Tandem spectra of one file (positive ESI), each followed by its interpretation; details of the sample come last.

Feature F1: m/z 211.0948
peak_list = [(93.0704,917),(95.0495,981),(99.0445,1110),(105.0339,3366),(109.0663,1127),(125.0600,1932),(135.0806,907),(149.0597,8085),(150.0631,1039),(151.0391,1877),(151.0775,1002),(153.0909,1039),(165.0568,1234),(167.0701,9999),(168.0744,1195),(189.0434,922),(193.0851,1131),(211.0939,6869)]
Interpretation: Ion formula probably C9H16NaO4+. This spectrum alone may not be enough to confirm it. RT = 47 s

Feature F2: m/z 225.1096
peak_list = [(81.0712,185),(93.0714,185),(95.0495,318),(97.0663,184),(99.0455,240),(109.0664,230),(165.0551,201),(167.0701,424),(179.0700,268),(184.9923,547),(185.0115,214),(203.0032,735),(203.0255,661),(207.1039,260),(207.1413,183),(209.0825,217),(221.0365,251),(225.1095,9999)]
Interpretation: Ion formula probably C10H18NaO4+. RT = 47 s

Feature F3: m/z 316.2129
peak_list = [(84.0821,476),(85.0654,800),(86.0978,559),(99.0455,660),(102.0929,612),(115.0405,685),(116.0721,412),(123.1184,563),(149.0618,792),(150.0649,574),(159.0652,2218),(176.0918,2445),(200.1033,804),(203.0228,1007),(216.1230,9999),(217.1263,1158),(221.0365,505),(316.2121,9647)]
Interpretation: Likely formula C16H29NO5 ([M+H]+, ion C16H30NO5+). This scan alone may not settle the call. Confidence 0.83. RT = 48 s.
Structure candidates for C16H29NO5 [M+H]+, most likely first: COC(=O)CCC(=O)OCCN1C(C)(C)CC(O)CC1(C)C, p=0.40 | C=C(CC(=O)OC)OOCCN1C(C)(C)CC(O)CC1(C)C, p=0.05 | COC(=O)CCC(=O)OCCN1C(C)(C)CCC(O)C1(C)C, p=0.03 | something else, p=0.52
Peaks: 85.0654 = C5H9O+ | 159.0652 = C7H11O4+ | 176.0918 = C7H14NO4+ | 216.1230 = C10H18NO4+ | 316.2121 = C16H30NO5+ precursor

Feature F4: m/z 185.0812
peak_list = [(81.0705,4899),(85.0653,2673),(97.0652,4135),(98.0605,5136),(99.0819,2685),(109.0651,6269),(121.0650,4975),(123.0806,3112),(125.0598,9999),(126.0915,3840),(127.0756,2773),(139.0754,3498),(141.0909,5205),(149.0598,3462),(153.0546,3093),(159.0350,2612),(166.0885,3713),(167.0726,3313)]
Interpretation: Likely formula C9H12O4 ([M+H]+, ion C9H13O4+). Confidence 0.79. RT = 48 s.
Structure candidates for C9H12O4 [M+H]+, most likely first: Vanylglycol, COc1cc(C(O)CO)ccc1O, p=0.15 | something else, p=0.85
Peaks: 81.0705 = C6H9+ | 85.0653 = C5H9O+ | 97.0652 = C6H9O+ loss of C3H4O3 | 109.0651 = C7H9O+ loss of C2H4O3 | 121.0650 = C8H9O+ loss of CH2O2 + H2O | 125.0598 = C7H9O2+ loss of C2H4O2 | 127.0756 = C7H11O2+ loss of C2H2O2 | 139.0754 = C8H11O2+ loss of CH2O2 | 141.0909 = C8H13O2+ loss of CO2 | 149.0598 = C9H9O2+ loss of 2 H2O | 153.0546 = C8H9O3+ loss of CH4O

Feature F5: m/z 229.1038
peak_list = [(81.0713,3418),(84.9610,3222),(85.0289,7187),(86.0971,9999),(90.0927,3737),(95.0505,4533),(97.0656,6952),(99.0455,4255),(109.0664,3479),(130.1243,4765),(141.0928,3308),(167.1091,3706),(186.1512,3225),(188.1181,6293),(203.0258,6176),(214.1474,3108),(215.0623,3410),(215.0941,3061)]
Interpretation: Unassigned. RT = 49 s

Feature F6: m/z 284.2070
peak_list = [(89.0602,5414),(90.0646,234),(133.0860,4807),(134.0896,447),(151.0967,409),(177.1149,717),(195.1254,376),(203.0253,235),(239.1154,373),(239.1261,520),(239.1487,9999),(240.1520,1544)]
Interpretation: Tentatively 3,6,9,12,15-Pentaoxaheptadecan-1-ol, CCOCCOCCOCCOCCOCCO (C12H26O6, [M+NH4]+). Likely class: Organooxygen compounds. Confidence 0.54. RT = 49 s.
Structure candidates for C12H26O6 [M+NH4]+, most likely first: 3,6,9,12,15-Pentaoxaheptadecan-1-ol, CCOCCOCCOCCOCCOCCO, p=0.54 | something else, p=0.46
Peaks: 89.0602 = C4H9O2+ | 133.0860 = C6H13O3+ | 151.0967 = C6H15O4+ | 239.1487 = C10H23O6+ loss of C2H7N

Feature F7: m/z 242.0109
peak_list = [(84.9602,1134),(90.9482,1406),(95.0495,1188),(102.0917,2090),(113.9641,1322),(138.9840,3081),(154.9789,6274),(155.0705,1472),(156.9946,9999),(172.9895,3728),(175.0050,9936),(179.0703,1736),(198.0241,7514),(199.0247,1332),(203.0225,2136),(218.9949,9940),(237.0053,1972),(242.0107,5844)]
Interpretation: Likely iron adduct ion: FeC8H12NO4+. Confidence 0.91. RT = 49 s

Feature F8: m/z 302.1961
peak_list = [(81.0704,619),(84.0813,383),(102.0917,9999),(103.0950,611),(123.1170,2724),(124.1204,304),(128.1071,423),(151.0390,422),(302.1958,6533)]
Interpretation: Tentatively CC1(C)CC(OC(=O)CCC(=O)O)CC(C)(C)N1CCO (C15H27NO5, [M+H]+). Confidence 0.66. RT = 51 s.
Structure candidates for C15H27NO5 [M+H]+, most likely first: CC1(C)CC(OC(=O)CCC(=O)O)CC(C)(C)N1CCO, p=0.66 | CC1(C)CC(O)CC(C)(C)N1CCOC(=O)CCC(=O)O, p=0.05 | CCON1C(C)(C)CC(OC(=O)CCC(=O)O)CC1(C)C, p=0.04 | CC(O)N1C(C)(C)CC(OC(=O)CCC(=O)O)CC1(C)C, p=0.03 | something else, p=0.22
Peaks: 81.0704 = C6H9+ | 102.0917 = C5H12NO+ | 123.1170 = C9H15+ | 128.1071 = C7H14NO+ | 151.0390 = C8H7O3+ | 302.1958 = C15H28NO5+ precursor

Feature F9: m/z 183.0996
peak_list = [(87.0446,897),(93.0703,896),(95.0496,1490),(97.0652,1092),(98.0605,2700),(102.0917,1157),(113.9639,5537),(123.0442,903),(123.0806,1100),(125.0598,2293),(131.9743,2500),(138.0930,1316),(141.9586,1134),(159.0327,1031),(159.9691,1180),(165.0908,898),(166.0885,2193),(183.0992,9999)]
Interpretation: The ion is C6H11N6O+. Possibly formed in the source. RT = 51 s

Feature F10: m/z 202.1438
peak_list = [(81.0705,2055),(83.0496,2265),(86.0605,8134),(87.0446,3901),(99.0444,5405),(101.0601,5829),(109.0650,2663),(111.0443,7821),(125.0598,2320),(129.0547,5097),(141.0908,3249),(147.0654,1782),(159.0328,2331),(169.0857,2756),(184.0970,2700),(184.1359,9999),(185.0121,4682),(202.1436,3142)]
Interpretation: Likely formula C10H19NO3 ([M+H]+, ion C10H20NO3+). Confidence 0.94. RT = 52 s.
Peaks: 81.0705 = C6H9+ | 83.0496 = C5H7O+ | 86.0605 = C4H8NO+ | 87.0446 = C4H7O2+ | 99.0444 = C5H7O2+ | 101.0601 = C5H9O2+ | 109.0650 = C7H9O+ loss of C3H11NO2 | 111.0443 = C6H7O2+ loss of C4H13NO | 125.0598 = C7H9O2+ loss of C3H11NO | 129.0547 = C6H9O3+ loss of C4H11N | 141.0908 = C8H13O2+ loss of C2H7NO | 202.1436 = C10H20NO3+ precursor

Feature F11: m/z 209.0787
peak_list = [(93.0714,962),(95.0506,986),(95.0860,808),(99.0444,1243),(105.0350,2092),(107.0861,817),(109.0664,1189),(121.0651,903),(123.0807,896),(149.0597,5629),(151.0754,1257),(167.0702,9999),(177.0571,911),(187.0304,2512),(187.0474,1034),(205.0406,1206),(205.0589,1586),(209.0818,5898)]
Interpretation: Fragments with one fitting formula: 107.0861 C8H11+, 99.0444 C5H7O2+, 95.0860 C7H11+. RT = 52 s

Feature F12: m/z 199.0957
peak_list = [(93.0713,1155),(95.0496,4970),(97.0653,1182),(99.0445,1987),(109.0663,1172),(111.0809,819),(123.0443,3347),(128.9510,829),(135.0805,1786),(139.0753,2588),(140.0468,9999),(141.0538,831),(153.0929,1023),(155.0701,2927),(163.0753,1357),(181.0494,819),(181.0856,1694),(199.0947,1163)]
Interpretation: Likely formula C10H14O4 ([M+H]+, ion C10H15O4+). This scan alone may not settle the call. Confidence 0.82. RT = 53 s.
Peaks: 95.0496 = C6H7O+ | 97.0653 = C6H9O+ | 99.0445 = C5H7O2+ | 111.0809 = C7H11O+ loss of C3H4O3 | 123.0443 = C7H7O2+ loss of C3H8O2 | 139.0753 = C8H11O2+ loss of C2H4O2 | 140.0468 = C7H8O3+• | 155.0701 = C8H11O3+ loss of C2H4O | 163.0753 = C10H11O2+ loss of 2 H2O | 181.0856 = C10H13O3+ loss of H2O | 199.0947 = C10H15O4+ precursor

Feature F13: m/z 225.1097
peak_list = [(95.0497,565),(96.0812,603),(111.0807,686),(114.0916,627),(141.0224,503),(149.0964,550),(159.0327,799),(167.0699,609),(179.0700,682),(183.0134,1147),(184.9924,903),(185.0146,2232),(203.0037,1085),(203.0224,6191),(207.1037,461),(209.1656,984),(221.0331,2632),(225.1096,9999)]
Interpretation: Likely formula C10H18O4 ([M+Na]+, ion C10H18NaO4+). Much of the strong signal is not assigned to this ion. RT = 53 s

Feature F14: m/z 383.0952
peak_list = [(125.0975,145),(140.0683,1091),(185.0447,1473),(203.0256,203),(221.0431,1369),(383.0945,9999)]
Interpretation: Likely formula C15H20O10 ([M+Na]+, ion C15H20NaO10+). Confidence 0.72. RT = 53 s.
Structure candidates for C15H20O10 [M+Na]+, most likely first: Glucosyringic acid, COc1cc(C(=O)O)cc(OC)c1OC1OC(CO)C(O)C(O)C1O, p=0.08 | COc1cc(C(=O)OC2OC(CO)C(O)C(O)C2O)cc(O)c1OC, p=0.06 | Benzoic acid + 1O, 2MeO, O-Hex, COc1cc(C(=O)OC2OC(CO)C(O)C(O)C2O)cc(OC)c1O, p=0.06 | COc1cc(C(=O)O)c(OC)cc1OC1OC(CO)C(O)C(O)C1O (in silico), p=0.03 | something else, p=0.77
Peaks: 185.0447 = C8H9O5+ | 221.0431 = C9H10NaO5+ | 383.0945 = C15H20NaO10+ precursor

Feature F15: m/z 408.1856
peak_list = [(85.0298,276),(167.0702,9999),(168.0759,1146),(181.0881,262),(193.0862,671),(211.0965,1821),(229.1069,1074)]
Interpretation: [M+NH4]+ of C17H26O10; a weak lead is COc1cc(CC(O)CO)cc(OC)c1OC1OC(CO)C(O)C(O)C1O or something close to it. Confidence 0.53. RT = 54 s.
Structure candidates for C17H26O10 [M+NH4]+, most likely first: COc1cc(CC(O)CO)cc(OC)c1OC1OC(CO)C(O)C(O)C1O, p=0.53 | Todatriol glucoside, COc1cc(CC(O)COC2OC(CO)C(O)C(O)C2O)cc(O)c1OC, p=0.10 | COc1cc(CC(O)COC2OC(CO)C(O)C(O)C2O)cc(OC)c1O, p=0.06 | something else, p=0.31
Peaks: 167.0702 = C9H11O3+ | 193.0862 = C11H13O3+ | 211.0965 = C11H15O4+ | 229.1069 = C11H17O5+

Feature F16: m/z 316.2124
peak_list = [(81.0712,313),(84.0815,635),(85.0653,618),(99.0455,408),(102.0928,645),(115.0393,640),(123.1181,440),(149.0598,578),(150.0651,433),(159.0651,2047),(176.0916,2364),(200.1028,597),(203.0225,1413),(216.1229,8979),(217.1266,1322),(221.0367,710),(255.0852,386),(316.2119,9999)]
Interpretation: Likely formula C16H29NO5 ([M+H]+, ion C16H30NO5+). This scan alone may not settle the call. Confidence 0.90. RT = 54 s.
Structure candidates for C16H29NO5 [M+H]+, most likely first: COC(=O)CCC(=O)OCCN1C(C)(C)CC(O)CC1(C)C, p=0.40 | C=C(CC(=O)OC)OOCCN1C(C)(C)CC(O)CC1(C)C, p=0.05 | COC(=O)CCC(=O)OCCN1C(C)(C)CCC(O)C1(C)C, p=0.03 | something else, p=0.52
Peaks: 84.0815 = C5H10N+ | 85.0653 = C5H9O+ | 115.0393 = C5H7O3+ | 149.0598 = C9H9O2+ | 159.0651 = C7H11O4+ | 176.0916 = C7H14NO4+ | 216.1229 = C10H18NO4+ | 316.2119 = C16H30NO5+ precursor

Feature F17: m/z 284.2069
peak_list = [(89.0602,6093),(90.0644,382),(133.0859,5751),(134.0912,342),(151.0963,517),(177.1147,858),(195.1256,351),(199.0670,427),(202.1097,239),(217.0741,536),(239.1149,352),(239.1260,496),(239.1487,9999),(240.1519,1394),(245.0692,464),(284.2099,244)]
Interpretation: Tentatively 3,6,9,12,15-Pentaoxaheptadecan-1-ol, CCOCCOCCOCCOCCOCCO (C12H26O6, [M+NH4]+). Confidence 0.54. RT = 55 s.
Structure candidates for C12H26O6 [M+NH4]+, most likely first: 3,6,9,12,15-Pentaoxaheptadecan-1-ol, CCOCCOCCOCCOCCOCCO, p=0.54 | something else, p=0.46
Peaks: 89.0602 = C4H9O2+ | 133.0859 = C6H13O3+ | 151.0963 = C6H15O4+ | 239.1487 = C10H23O6+ loss of C2H7N | 284.2099 = C12H30NO6+ precursor

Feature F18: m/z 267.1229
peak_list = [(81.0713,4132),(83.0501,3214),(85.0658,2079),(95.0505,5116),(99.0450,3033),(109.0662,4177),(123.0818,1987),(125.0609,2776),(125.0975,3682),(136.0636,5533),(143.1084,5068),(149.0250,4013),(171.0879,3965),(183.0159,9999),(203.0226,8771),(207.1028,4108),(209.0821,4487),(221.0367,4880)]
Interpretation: Mass differences fit C2H4O2 to 207.1028. Fragments with one fitting formula: 99.0450 C5H7O2+. RT = 56 s

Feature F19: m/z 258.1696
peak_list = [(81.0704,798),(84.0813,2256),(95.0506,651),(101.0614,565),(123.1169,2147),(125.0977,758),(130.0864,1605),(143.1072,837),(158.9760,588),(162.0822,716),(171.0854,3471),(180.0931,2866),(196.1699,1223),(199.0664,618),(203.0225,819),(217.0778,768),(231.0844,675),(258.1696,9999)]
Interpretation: Ion formula probably C13H24NO4+. RT = 56 s

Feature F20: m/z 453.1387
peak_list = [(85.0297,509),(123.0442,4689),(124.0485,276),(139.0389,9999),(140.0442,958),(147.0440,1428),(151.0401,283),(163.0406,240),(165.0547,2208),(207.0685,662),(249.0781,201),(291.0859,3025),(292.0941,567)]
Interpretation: [M+H]+ of C21H24O11; a weak lead is Catechin 7-O-glucopyranoside, OCC1OC(Oc2cc(O)c3c(c2)OC(c2ccc(O)c(O)c2)C(O)C3)C(O)C(O)C1O or something close to it. Likely class: Flavonoids. Confidence 0.50. RT = 56 s.
Structure candidates for C21H24O11 [M+H]+, most likely first: Catechin 7-O-glucopyranoside, OCC1OC(Oc2cc(O)c3c(c2)OC(c2ccc(O)c(O)c2)C(O)C3)C(O)C(O)C1O, p=0.50 | Catechin-5-O-glucoside, OCC1OC(Oc2cc(O)cc3c2CC(O)C(c2ccc(O)c(O)c2)O3)C(O)C(O)C1O, p=0.17 | Catechin 4'-O-glucopyranoside, OCC1OC(Oc2ccc(C3Oc4cc(O)cc(O)c4CC3O)cc2O)C(O)C(O)C1O, p=0.07 | Catechin 3'-glucoside, OCC1OC(Oc2cc(C3Oc4cc(O)cc(O)c4CC3O)ccc2O)C(O)C(O)C1O, p=0.05 | something else, p=0.21
Peaks: 123.0442 = C7H7O2+ | 139.0389 = C7H7O3+ | 147.0440 = C9H7O2+ | 165.0547 = C9H9O3+ | 291.0859 = C15H15O6+

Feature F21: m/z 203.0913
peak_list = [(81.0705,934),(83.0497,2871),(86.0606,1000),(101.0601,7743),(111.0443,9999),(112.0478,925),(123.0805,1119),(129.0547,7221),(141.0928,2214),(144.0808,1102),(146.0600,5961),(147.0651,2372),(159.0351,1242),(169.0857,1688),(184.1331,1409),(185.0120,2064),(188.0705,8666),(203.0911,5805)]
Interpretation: Ion formula probably C9H15O5+. Confidence 0.62. RT = 57 s.
Peaks: 81.0705 = C6H9+ | 83.0497 = C5H7O+ | 101.0601 = C5H9O2+ | 111.0443 = C6H7O2+ loss of C3H8O3 | 129.0547 = C6H9O3+ loss of C3H6O2 | 203.0911 = C9H15O5+ precursor

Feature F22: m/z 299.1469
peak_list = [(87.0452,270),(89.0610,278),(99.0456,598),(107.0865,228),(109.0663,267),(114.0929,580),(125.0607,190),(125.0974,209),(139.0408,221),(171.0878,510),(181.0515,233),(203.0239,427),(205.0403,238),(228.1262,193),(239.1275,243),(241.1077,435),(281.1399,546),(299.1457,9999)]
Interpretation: Fragments with one fitting formula: 171.0878 C6H11N4O2+. RT = 58 s

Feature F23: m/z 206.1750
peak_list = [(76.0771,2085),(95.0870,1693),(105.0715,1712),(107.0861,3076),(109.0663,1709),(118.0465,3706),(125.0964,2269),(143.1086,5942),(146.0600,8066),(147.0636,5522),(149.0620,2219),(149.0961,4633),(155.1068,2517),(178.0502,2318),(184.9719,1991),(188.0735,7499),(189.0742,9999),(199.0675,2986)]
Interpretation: Ion formula probably C10H24NO3+. Much of the strong signal is not assigned to this ion. RT = 58 s

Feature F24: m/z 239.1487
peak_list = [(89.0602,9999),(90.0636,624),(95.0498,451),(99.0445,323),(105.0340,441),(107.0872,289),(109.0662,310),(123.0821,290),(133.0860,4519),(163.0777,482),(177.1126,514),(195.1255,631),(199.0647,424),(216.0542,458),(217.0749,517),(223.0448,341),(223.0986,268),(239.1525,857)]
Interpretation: [M+H]+ of C10H22O6; a weak lead is pentaethylene glycol, OCCOCCOCCOCCOCCO or something close to it. This scan alone may not settle the call. Confidence 0.54. RT = 58 s.
Structure candidates for C10H22O6 [M+H]+, most likely first: pentaethylene glycol, OCCOCCOCCOCCOCCO, p=0.46 | something else, p=0.54
Peaks: 89.0602 = C4H9O2+ | 95.0498 = C6H7O+ | 105.0340 = C7H5O+ | 133.0860 = C6H13O3+ | 177.1126 = C8H17O4+ loss of C2H6O2

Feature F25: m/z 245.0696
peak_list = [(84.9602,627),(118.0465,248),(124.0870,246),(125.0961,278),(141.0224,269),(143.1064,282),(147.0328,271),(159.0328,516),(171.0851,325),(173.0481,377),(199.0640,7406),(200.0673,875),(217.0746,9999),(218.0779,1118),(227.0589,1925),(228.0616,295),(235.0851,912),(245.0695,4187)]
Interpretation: Likely metal adduct ion. Confidence 0.85. RT = 59 s

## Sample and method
Source given for the study: environmental samples
Acquired on: Q-Exactive
Preparation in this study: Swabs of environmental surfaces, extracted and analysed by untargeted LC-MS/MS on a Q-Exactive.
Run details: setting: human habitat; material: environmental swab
Data set: MS Human Habitat Group 2
Accession: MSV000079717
